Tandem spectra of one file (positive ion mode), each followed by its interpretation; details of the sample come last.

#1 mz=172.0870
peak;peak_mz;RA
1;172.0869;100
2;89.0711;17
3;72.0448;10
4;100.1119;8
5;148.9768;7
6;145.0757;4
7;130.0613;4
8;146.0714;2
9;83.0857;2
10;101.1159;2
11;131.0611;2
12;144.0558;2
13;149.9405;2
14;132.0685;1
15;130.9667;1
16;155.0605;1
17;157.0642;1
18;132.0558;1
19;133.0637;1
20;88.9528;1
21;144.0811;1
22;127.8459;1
Precursor loses HCN to 145.0757. Low-mass fragments fit 146.0714 C8H8N3+, 145.0757 C9H9N2+, 144.0811 C10H10N+, 144.0558 C8H6N3+, 132.0558 C7H6N3+, 131.0611 C8H7N2+, 83.0857 C6H11+. No confident formula. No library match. RT = 7.6 min

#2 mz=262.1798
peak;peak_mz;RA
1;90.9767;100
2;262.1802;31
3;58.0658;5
Reads as inorganic or metal-containing ion. RT = 7.3 min

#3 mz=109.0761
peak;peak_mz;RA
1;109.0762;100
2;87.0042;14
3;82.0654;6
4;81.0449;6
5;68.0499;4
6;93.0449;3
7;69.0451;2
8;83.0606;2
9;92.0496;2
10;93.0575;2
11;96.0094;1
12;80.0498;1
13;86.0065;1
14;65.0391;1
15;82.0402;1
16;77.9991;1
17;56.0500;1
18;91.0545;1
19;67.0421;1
Likely formula C6H8N2 ([M+H]+, ion C6H9N2+). RT = 7.7 min.
Annotated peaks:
56.0500 = C3H6N+ loss of C3H3N
65.0391 = C5H5+ loss of CH4N2
68.0499 = C4H6N+ loss of C2H3N
69.0451 = C3H5N2+ loss of C3H4
80.0498 = C5H6N+ loss of CH3N
81.0449 = C4H5N2+ loss of C2H4
82.0654 = C5H8N+ loss of HCN
83.0606 = C4H7N2+ loss of C2H2
92.0496 = C6H6N+ loss of NH3
93.0449 = C5H5N2+ loss of CH4
93.0575 = C6H7N+•
109.0762 = C6H9N2+ (precursor)
Structure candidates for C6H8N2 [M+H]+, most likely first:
2,6-dimethylpyrazine, Cc1cncc(C)n1 14%
2,3-dimethylpyrazine, Cc1nccnc1C 6%
2,4-dimethylpyrimidine, Cc1ccnc(C)n1 5%
2,5-dimethylpyrazine, Cc1cnc(C)cn1 4%
other 71%

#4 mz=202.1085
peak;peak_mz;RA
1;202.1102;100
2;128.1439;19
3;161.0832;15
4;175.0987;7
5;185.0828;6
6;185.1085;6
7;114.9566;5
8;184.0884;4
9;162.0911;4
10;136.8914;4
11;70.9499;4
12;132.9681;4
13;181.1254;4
Tentative composition C10H12N5+. This spectrum alone may not be enough to confirm it. RT = 7.5 min

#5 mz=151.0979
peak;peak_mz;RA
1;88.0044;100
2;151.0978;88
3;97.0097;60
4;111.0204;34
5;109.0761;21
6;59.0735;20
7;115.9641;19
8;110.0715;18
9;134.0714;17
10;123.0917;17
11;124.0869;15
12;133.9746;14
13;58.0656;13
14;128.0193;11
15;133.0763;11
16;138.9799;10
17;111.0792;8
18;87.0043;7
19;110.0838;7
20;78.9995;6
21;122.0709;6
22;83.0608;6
Tentative composition C7H11N4+. This spectrum alone may not be enough to confirm it. RT = 7.8 min

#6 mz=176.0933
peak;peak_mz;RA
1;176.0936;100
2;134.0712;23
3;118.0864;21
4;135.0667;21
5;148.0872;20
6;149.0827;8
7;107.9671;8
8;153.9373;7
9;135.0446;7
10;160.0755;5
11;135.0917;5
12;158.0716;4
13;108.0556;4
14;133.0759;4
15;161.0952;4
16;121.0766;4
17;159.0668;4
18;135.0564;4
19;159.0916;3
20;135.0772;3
Composition C8H10N5+; not identified further. RT = 7.3 min

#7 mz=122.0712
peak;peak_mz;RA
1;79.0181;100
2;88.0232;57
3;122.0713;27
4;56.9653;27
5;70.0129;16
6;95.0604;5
Tentative composition C6H8N3+. This spectrum alone may not be enough to confirm it. Much of the strong signal is not assigned to this ion. RT = 7.4 min

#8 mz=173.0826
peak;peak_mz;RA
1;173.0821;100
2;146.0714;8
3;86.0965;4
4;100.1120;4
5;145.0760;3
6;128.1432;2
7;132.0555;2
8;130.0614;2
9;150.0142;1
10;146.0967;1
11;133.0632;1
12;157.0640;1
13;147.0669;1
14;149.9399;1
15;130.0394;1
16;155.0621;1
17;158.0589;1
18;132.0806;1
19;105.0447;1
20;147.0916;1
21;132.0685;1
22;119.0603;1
Tentative composition C9H9N4+. This spectrum alone may not be enough to confirm it. RT = 7.5 min

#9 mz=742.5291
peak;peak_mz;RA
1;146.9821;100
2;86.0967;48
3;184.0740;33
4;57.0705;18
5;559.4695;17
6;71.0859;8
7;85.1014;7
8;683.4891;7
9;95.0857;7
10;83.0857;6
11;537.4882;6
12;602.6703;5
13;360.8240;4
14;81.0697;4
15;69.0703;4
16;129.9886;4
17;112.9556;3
Low-mass fragments fit 95.0857 C7H11+, 86.0967 C5H12N+, 85.1014 C6H13+, 83.0857 C6H11+, 71.0859 C5H11+, 57.0705 C4H9+. No confident formula. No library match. RT = 8.3 min

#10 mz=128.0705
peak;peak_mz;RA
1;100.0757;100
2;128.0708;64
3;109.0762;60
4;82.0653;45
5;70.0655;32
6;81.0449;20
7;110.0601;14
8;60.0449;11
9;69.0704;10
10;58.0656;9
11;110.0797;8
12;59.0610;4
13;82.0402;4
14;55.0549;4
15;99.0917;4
Tentative composition C6H10NO2+. This spectrum alone may not be enough to confirm it. RT = 7.5 min.
Annotated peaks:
58.0656 = C3H8N+ loss of C3H2O2
60.0449 = C2H6NO+ loss of C4H4O
69.0704 = C5H9+ loss of CHNO2
70.0655 = C4H8N+ loss of C2H2O2
82.0653 = C5H8N+ loss of CH2O2
100.0757 = C5H10NO+ loss of CO
110.0601 = C6H8NO+ loss of H2O
128.0708 = C6H10NO2+ (precursor)

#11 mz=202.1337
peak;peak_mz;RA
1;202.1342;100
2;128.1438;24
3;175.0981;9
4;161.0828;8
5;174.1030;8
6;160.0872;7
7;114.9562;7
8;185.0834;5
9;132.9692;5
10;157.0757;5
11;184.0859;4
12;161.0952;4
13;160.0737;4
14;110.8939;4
Precursor loses C2H4 to 174.1030, C3H6 to 160.0872, C2H7N to 157.0757. Low-mass fragments fit 174.1030 C10H12N3+, 160.0872 C9H10N3+, 157.0757 C10H9N2+. No confident formula. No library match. RT = 7.3 min

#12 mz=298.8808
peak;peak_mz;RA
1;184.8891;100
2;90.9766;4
Reads as inorganic or metal-containing ion. RT = 7.3 min

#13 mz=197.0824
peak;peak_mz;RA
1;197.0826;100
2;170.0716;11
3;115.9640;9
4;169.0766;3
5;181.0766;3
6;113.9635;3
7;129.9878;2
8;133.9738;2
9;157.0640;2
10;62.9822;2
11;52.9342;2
Tentative composition C11H9N4+. RT = 7.9 min

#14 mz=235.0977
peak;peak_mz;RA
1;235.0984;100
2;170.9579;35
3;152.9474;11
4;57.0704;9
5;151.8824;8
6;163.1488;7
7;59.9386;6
Low-mass fragments fit 57.0704 C4H9+. No confident formula. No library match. RT = 7.0 min

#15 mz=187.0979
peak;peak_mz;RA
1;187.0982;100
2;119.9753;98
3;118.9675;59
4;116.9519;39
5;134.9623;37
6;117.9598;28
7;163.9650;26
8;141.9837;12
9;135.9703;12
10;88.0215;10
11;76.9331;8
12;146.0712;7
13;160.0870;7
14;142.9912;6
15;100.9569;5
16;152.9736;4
Reads as inorganic or metal-containing ion. RT = 7.6 min

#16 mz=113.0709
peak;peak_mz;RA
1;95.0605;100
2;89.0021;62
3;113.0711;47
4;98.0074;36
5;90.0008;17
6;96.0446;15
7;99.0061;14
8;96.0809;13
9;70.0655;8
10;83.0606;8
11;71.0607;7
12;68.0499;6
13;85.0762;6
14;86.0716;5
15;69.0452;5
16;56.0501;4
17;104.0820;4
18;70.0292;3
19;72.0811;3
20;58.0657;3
Likely formula C5H8N2O ([M+H]+, ion C5H9N2O+). RT = 7.7 min

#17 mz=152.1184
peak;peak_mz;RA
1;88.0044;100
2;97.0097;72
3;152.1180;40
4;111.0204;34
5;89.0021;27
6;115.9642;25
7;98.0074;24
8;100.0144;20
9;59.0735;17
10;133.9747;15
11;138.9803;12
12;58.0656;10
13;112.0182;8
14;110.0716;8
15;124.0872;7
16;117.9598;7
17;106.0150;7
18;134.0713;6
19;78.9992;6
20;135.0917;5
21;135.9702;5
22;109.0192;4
Tentative composition C8H14N3+. This spectrum alone may not be enough to confirm it. Much of the strong signal is not assigned to this ion. RT = 7.8 min

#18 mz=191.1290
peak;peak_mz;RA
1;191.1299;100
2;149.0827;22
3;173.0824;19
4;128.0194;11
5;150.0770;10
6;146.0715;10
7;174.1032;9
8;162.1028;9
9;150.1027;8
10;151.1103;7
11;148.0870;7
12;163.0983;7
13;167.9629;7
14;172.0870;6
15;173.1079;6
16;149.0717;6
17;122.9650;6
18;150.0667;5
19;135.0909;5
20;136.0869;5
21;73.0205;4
Tentative composition C10H15N4+. RT = 7.8 min.
Annotated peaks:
135.0909 = C8H11N2+ loss of C2H4N2
136.0869 = C7H10N3+ loss of C3H5N
146.0715 = C8H8N3+ loss of C2H7N
148.0870 = C8H10N3+ loss of C2H5N
149.0827 = C7H9N4+ loss of C3H6
150.1027 = C8H12N3+ loss of C2H3N
151.1103 = C8H13N3+•
162.1028 = C9H12N3+ loss of CH3N
163.0983 = C8H11N4+ loss of C2H4
174.1032 = C10H12N3+ loss of NH3
191.1299 = C10H15N4+ (precursor)

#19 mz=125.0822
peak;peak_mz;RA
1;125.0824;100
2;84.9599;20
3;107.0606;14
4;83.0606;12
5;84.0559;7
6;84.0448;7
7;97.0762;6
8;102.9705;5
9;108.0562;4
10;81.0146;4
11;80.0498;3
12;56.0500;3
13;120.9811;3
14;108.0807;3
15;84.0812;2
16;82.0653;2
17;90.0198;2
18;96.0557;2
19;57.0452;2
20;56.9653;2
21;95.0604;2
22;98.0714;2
Tentative composition C5H9N4+. RT = 7.7 min

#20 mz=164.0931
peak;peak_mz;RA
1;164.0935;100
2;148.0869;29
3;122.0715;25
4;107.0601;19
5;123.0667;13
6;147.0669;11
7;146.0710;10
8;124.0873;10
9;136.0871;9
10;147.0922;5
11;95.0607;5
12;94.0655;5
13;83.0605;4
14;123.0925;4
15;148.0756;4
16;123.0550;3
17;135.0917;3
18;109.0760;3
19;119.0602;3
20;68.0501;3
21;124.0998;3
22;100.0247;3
Composition C7H10N5+; not identified further. RT = 7.6 min.
Annotated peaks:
68.0501 = C4H6N+ loss of C3H4N4
83.0605 = C4H7N2+ loss of C3H3N3
95.0607 = C5H7N2+ loss of C2H3N3
107.0601 = C6H7N2+ loss of CH3N3
109.0760 = C6H9N2+ loss of CHN3
122.0715 = C6H8N3+ loss of CH2N2
123.0667 = C5H7N4+ loss of C2H3N
124.0873 = C6H10N3+ loss of CN2
147.0669 = C7H7N4+ loss of NH3
164.0935 = C7H10N5+ (precursor)

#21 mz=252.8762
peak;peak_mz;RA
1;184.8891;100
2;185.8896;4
Reads as inorganic or metal-containing ion. RT = 7.5 min

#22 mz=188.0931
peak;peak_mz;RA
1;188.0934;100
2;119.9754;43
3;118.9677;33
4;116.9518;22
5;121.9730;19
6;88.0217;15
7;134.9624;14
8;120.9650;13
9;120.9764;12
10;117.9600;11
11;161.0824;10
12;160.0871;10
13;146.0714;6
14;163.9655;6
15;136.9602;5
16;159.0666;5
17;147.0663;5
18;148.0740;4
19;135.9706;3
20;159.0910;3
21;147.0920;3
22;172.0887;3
Tentative composition C9H10N5+. This spectrum alone may not be enough to confirm it. RT = 7.6 min

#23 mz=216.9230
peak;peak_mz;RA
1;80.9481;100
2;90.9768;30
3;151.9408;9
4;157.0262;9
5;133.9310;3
Probably not a sample metabolite as such: salt cluster ion, C2H2O4ClNa4+. RT = 7.8 min

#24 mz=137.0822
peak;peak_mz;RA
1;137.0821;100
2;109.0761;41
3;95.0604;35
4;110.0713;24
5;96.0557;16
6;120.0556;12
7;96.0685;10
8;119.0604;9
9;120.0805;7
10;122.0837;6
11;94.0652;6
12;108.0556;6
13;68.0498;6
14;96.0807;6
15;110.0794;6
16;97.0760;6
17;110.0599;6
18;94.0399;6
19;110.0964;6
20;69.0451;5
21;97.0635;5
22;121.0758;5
Composition C6H9N4+; not identified further. RT = 7.6 min.
Annotated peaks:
68.0498 = C4H6N+ loss of C2H3N3
69.0451 = C3H5N2+ loss of C3H4N2
94.0399 = C4H4N3+ loss of C2H5N
95.0604 = C5H7N2+ loss of CH2N2
96.0557 = C4H6N3+ loss of C2H3N
97.0760 = C5H9N2+ loss of CN2
108.0556 = C5H6N3+ loss of CH3N
110.0713 = C5H8N3+ loss of HCN
120.0556 = C6H6N3+ loss of NH3
137.0821 = C6H9N4+ (precursor)
